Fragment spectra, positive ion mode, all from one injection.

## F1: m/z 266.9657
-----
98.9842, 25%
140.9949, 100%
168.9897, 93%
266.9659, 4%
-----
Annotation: Neutral losses: H3PO4 to 168.9897. Likely 2,3-Bisphosphoglyceric acid, O=C(O)C(COP(=O)(O)O)OP(=O)(O)O (C3H8O10P2, [M+H]+). Likely class: Organic phosphonic acids and derivatives. It comes off at 140 s.
Chance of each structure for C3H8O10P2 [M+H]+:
2,3-Bisphosphoglyceric acid, O=C(O)C(COP(=O)(O)O)OP(=O)(O)O, p=0.77
1,3-Bisphosphoglyceric acid, O=C(OP(=O)(O)O)C(O)COP(=O)(O)O, p=0.09
(1,2-dihydroxy-3-oxo-3-phosphonooxypropyl)phosphonic acid, O=C(OP(=O)(O)O)C(O)C(O)P(=O)(O)O, p=0.03
not listed, p=0.11

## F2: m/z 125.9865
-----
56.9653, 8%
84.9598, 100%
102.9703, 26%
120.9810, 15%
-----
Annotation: Likely calcium adduct ion: CaC3H4NO2+. It comes off at 141 s.

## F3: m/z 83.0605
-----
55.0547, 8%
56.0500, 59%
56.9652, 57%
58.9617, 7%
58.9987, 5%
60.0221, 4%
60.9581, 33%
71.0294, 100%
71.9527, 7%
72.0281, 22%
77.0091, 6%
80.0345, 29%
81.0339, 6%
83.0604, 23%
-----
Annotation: Neutral losses: HCN to 56.0500. Ion formula probably C4H7N2+. This spectrum alone may not be enough to confirm it. Some main peaks are unassigned, so the spectrum may be mixed. It comes off at 145 s.

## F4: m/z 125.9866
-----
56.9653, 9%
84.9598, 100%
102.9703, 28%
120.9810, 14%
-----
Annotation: Likely calcium adduct ion: CaC3H4NO2+. It comes off at 152 s.

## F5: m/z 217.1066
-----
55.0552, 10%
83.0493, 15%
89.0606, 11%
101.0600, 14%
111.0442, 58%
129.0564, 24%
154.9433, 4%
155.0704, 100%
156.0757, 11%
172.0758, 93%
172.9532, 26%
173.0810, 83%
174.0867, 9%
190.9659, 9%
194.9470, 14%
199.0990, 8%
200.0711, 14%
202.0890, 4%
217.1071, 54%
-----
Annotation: Fragments: 173.0810 C8H13O4+, 155.0704 C8H11O3+, 111.0442 C6H7O2+. Tentatively Lactone G (AA-DEG), O=C1CCCCC(=O)OCCOCCO1 (C10H16O5, [M+H]+). It comes off at 152 s.
Chance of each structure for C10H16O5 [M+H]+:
Lactone G (AA-DEG), O=C1CCCCC(=O)OCCOCCO1, p=0.60
not listed, p=0.40

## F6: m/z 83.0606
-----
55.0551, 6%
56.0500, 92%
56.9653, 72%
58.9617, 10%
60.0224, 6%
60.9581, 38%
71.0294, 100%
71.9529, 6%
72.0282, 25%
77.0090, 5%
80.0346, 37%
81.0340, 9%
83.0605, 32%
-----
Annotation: Neutral losses: HCN to 56.0500. Ion formula probably C4H7N2+. This spectrum alone may not be enough to confirm it. Some main peaks are unassigned, so the spectrum may be mixed. It comes off at 155 s.

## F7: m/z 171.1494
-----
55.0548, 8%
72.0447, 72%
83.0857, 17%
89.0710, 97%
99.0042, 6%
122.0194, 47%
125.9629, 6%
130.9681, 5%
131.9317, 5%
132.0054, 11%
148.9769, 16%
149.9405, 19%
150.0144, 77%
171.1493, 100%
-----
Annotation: Fragment formulas: 89.0710 C3H9N2O+, 83.0857 C6H11+, 72.0447 C3H6NO+, 55.0548 C4H7+. Tentatively 3-Cyclohexyl-1,1-dimethylurea, CN(C)C(=O)NC1CCCCC1 (C9H18N2O, [M+H]+). It comes off at 156 s.
Chance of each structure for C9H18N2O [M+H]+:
3-Cyclohexyl-1,1-dimethylurea, CN(C)C(=O)NC1CCCCC1, p=0.62
not listed, p=0.38

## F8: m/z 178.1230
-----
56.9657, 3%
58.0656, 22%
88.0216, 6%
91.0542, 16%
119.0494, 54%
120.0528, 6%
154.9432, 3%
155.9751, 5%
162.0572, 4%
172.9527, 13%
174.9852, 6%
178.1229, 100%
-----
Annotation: Neutral losses: C3H9N to 119.0494. Composition C11H16NO+; not identified further. This scan alone may not settle the call. It comes off at 157 s.
Chance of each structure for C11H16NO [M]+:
(2-formylphenyl)methyl-trimethylazanium, C[N+](C)(C)Cc1ccccc1C=O, p=0.25
(3-formylphenyl)methyl-trimethylazanium, C[N+](C)(C)Cc1cccc(C=O)c1, p=0.20
trimethyl(phenacyl)azanium, C[N+](C)(C)CC(=O)c1ccccc1, p=0.09
not listed, p=0.46

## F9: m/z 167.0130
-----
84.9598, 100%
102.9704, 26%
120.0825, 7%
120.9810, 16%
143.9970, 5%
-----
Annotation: Likely inorganic or metal-containing ion. It comes off at 158 s.

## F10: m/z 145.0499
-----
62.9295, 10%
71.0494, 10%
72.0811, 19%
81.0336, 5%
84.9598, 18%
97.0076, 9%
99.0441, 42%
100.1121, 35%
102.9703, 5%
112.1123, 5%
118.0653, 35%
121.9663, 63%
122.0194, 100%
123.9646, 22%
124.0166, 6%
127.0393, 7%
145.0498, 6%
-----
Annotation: Neutral losses: CH2O2 to 99.0441, C2H2O3 to 71.0494. Fragments: 127.0393 C6H7O3+, 99.0441 C5H7O2+, 81.0336 C5H5O+, 71.0494 C4H7O+. Composition C6H9O4+; not identified further. Some main peaks are unassigned, so the spectrum may be mixed. It comes off at 158 s.

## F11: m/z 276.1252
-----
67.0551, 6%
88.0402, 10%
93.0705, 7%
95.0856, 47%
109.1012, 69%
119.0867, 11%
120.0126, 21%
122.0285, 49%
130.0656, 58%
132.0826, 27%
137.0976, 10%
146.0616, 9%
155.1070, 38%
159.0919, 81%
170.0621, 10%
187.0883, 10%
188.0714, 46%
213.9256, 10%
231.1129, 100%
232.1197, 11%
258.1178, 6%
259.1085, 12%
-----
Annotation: Ion formula probably C12H22NO4S+. This scan alone may not settle the call. It comes off at 161 s.

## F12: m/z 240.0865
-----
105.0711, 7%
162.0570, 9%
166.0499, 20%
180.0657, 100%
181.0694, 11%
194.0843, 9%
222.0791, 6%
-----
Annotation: Neutral losses: C2H4O2 to 180.0657. Composition C11H14NO5+; not identified further. This scan alone may not settle the call. It comes off at 162 s.

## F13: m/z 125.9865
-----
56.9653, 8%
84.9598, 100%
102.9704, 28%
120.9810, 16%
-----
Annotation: Likely calcium adduct ion: CaC3H4NO2+. It comes off at 163 s.

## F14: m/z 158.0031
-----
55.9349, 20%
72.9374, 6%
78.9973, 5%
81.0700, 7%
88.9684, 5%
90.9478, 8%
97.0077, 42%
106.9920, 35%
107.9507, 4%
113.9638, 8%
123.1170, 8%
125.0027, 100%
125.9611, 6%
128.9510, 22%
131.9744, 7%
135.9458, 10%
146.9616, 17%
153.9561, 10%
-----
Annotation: No formula scored well. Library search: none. It comes off at 165 s.

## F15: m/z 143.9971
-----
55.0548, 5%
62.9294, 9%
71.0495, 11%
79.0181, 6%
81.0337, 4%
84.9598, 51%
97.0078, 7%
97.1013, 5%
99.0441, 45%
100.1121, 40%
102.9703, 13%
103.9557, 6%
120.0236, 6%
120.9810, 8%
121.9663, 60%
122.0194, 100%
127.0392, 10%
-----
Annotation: By mass alone: 79.0181 C5H3O+. No formula scored well. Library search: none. It comes off at 167 s.

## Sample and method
Organism or sample type: Mus musculus
Instrument: Q-Exactive
Preparation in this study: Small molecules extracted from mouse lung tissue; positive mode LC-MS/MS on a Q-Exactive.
Run details: setting: On counter; time: 6 weeks; material: lung tissue; treatment: air control; method: positive mode LC-MS/MS, Q-Exactive; latitude and longitude as deposited: 32.84 N, 117.26 W; medium: high-fat diet; genotype: LDLR knockout
Study: Mouse Lung Tissue Extract
Accession: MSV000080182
